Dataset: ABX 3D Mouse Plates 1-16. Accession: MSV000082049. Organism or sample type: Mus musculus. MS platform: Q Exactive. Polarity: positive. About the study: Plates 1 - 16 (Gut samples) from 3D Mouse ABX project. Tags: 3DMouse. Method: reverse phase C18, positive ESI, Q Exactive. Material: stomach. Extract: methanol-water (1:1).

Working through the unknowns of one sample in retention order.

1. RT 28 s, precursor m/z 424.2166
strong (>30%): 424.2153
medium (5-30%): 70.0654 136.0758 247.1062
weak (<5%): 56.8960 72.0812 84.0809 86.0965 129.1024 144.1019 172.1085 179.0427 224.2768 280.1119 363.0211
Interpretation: Likely formula C17H31N5O6 ([M+Na]+, ion C17H31N5NaO6+). Class: Polypeptides. This scan alone may not settle the call.
Peak assignments: 424.2153 precursor; 247.1062 C11H16N2NaO3+; 179.0427 C6H8N2NaO3+; 172.1085 C7H14N3O2+; 144.1019 C7H14NO2+; 136.0758 C8H10NO+; 129.1024 C6H13N2O+; 86.0965 C5H12N+; 84.0809 C5H10N+; 72.0812 C4H10N+; 70.0654 C4H8N+
Possible structures for C17H31N5O6 [M+Na]+ (probability): 0.12 CCC(C)C(NC(=O)C(C)NC(=O)C(N)CCC(N)=O)C(=O)NC(C)C(=O)O (in silico); 0.04 CC(C)CC(NC(=O)C(C)NC(=O)C(N)CCC(N)=O)C(=O)NC(C)C(=O)O (in silico); 0.84 none of these

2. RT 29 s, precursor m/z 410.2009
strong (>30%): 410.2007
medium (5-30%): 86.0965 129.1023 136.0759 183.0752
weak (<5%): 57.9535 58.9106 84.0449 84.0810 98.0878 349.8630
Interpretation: Likely formula C16H29N5O6 ([M+Na]+, ion C16H29N5NaO6+). This scan alone may not settle the call.
Peak assignments: 410.2007 precursor; 136.0759 C8H10NO+; 129.1023 C6H13N2O+; 86.0965 C5H12N+; 84.0810 C5H10N+; 84.0449 C4H6NO+

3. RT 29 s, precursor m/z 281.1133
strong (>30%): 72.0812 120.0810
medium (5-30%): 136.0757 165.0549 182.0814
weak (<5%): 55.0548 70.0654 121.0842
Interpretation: Tentatively H-phe-asp-oh, NC(Cc1ccccc1)C(=O)NC(CC(=O)O)C(=O)O or a related isomer (C13H16N2O5, [M+H]+). Class: Carboxylic acids and derivatives. This scan alone may not settle the call.
Peak assignments: 182.0814 C9H12NO3+ (C4H5NO2 lost); 165.0549 C9H9O3+; 136.0757 C8H10NO+; 120.0810 C8H10N+; 72.0812 C4H10N+; 55.0548 C4H7+
Possible structures for C13H16N2O5 [M+H]+ (probability): 0.66 H-phe-asp-oh, NC(Cc1ccccc1)C(=O)NC(CC(=O)O)C(=O)O; 0.34 none of these

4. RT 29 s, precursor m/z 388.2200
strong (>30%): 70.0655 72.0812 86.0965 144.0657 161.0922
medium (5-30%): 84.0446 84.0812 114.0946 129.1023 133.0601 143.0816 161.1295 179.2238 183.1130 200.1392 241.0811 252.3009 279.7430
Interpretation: Likely formula C16H29N5O6 ([M+H]+, ion C16H30N5O6+). This scan alone may not settle the call.
Peak assignments: 200.1392 C9H18N3O2+; 183.1130 C9H15N2O2+; 161.1295 C7H17N2O2+; 161.0922 C6H13N2O3+; 144.0657 C6H10NO3+; 143.0816 C6H11N2O2+; 133.0601 C4H9N2O3+; 129.1023 C6H13N2O+; 86.0965 C5H12N+; 84.0812 C5H10N+; 84.0446 C4H6NO+; 72.0812 C4H10N+; 70.0655 C4H8N+
Possible structures for C16H29N5O6 [M+H]+ (probability): 0.12 Gln-Leu-Gln, CC(C)CC(NC(=O)C(N)CCC(N)=O)C(=O)NC(CCC(N)=O)C(=O)O; 0.88 none of these

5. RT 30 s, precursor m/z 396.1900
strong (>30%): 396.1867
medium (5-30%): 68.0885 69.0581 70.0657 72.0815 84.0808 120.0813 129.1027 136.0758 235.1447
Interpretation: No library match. Ranked ion formulas (unconfirmed): C20H27N3NaO4+ (score 0.10, explains 91%). Low-mass fragments fit 136.0758 C8H10NO+, 129.1027 C6H13N2O+, 120.0813 C8H10N+, 84.0808 C5H10N+, 72.0815 C4H10N+, 70.0657 C4H8N+.

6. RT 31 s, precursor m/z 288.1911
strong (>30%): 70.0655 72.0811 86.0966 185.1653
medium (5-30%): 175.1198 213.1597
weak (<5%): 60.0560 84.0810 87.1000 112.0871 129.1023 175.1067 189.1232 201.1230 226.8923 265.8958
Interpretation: Tentatively Ile-Val-Gly, CCC(C)C(N)C(=O)NC(C(=O)NCC(=O)O)C(C)C or a related isomer (C13H25N3O4, [M+H]+).
Peak assignments: 213.1597 C11H21N2O2+ (C2H5NO2 lost); 201.1230 C9H17N2O3+ (C4H9NO lost); 185.1653 C10H21N2O+; 86.0966 C5H12N+; 84.0810 C5H10N+; 72.0811 C4H10N+; 70.0655 C4H8N+
Possible structures for C13H25N3O4 [M+H]+ (probability): 0.43 Ile-Val-Gly, CCC(C)C(N)C(=O)NC(C(=O)NCC(=O)O)C(C)C; 0.04 Val-Ile-Gly, CCC(C)C(NC(=O)C(N)C(C)C)C(=O)NCC(=O)O; 0.53 none of these

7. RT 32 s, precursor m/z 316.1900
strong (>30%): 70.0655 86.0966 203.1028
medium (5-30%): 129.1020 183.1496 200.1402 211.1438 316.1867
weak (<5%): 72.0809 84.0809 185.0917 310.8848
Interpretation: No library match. No confident formula. Low-mass fragments fit 86.0966 C5H12N+, 70.0655 C4H8N+.

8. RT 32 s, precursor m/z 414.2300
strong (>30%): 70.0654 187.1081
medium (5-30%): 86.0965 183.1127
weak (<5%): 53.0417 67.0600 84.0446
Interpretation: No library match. No confident formula. Low-mass fragments fit 86.0965 C5H12N+, 70.0654 C4H8N+.

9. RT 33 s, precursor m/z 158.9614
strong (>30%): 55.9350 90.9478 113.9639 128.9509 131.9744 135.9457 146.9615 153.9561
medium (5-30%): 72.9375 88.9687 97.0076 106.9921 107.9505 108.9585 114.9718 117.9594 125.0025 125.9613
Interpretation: Reads as inorganic or metal-containing ion.

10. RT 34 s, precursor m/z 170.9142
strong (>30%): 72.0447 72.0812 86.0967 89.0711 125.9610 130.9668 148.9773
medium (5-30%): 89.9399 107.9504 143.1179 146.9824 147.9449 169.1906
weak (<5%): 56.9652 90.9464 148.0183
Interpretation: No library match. No confident formula.

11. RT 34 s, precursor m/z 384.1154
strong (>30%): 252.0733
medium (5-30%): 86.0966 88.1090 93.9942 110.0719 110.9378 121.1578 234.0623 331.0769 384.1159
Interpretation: [M+H]+ of C14H17N5O8, probably S-N6-succinyladenosine, O=C(O)CC(Nc1ncnc2c1ncn2C1OC(CO)C(O)C1O)C(=O)O.
Peak assignments: 384.1159 precursor; 252.0733 C9H10N5O4+ (*n1cnc2c(NC(CC(=O)O)C(=O)O)ncnc21); 234.0623 C9H8N5O3+; 110.0719 C5H8N3+; 86.0966 C5H12N+
Possible structures for C14H17N5O8 [M+H]+ (probability): 0.75 S-N6-succinyladenosine, O=C(O)CC(Nc1ncnc2c1ncn2C1OC(CO)C(O)C1O)C(=O)O; 0.25 none of these

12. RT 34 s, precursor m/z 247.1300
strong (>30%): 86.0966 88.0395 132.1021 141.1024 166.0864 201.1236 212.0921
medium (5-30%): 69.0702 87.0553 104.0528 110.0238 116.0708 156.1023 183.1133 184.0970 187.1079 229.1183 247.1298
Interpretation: Likely formula C10H18N2O5 ([M+H]+, ion C10H19N2O5+).
Peak assignments: 247.1298 precursor; 229.1183 C10H17N2O4+ (H2O lost); 212.0921 C10H14NO4+ (H2O + NH3 lost); 201.1236 C9H17N2O3+ (CH2O2 lost); 187.1079 C8H15N2O3+ (C2H4O2 lost); 184.0970 C9H14NO3+ (CH5NO2 lost); 183.1133 C9H15N2O2+ (CH2O2 + H2O lost); 166.0864 C9H12NO2+ (CH7NO3 lost); 156.1023 C8H14NO2+ (C2H5NO3 lost); 141.1024 C7H13N2O+; 132.1021 C6H14NO2+; 116.0708 C5H10NO2+; 110.0238 C5H4NO2+; 88.0395 C3H6NO2+; 87.0553 C3H7N2O+; 86.0966 C5H12N+; 69.0702 C5H9+
Possible structures for C10H18N2O5 [M+H]+ (probability): 0.23 Asp-Ile, CCC(C)C(NC(=O)C(N)CC(=O)O)C(=O)O; 0.15 aspartylleucine, CC(C)CC(NC(=O)C(N)CC(=O)O)C(=O)O; 0.62 none of these

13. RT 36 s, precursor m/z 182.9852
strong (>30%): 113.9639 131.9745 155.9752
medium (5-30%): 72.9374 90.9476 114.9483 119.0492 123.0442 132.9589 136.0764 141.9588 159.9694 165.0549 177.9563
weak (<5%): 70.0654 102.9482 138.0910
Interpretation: Reads as inorganic or metal-containing ion.

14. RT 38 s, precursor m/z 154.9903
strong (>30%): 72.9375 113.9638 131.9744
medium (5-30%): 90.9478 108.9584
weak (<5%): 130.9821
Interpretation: Reads as inorganic or metal-containing ion.

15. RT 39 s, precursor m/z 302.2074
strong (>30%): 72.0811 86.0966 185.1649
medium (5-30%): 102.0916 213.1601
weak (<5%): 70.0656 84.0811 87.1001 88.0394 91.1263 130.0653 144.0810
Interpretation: Tentatively Ile-Val-Ala, CCC(C)C(N)C(=O)NC(C(=O)NC(C)C(=O)O)C(C)C or a related isomer (C14H27N3O4, [M+H]+).
Peak assignments: 213.1601 C11H21N2O2+ (C3H7NO2 lost); 185.1649 C10H21N2O+; 144.0810 C10H10N+; 102.0916 C5H12NO+; 86.0966 C5H12N+; 72.0811 C4H10N+
Possible structures for C14H27N3O4 [M+H]+ (probability): 0.24 Ile-Val-Ala, CCC(C)C(N)C(=O)NC(C(=O)NC(C)C(=O)O)C(C)C; 0.04 Val-Ile-Ala, CCC(C)C(NC(=O)C(N)C(C)C)C(=O)NC(C)C(=O)O; 0.03 Leu-Val-Ala, CC(C)CC(N)C(=O)NC(C(=O)NC(C)C(=O)O)C(C)C; 0.69 none of these
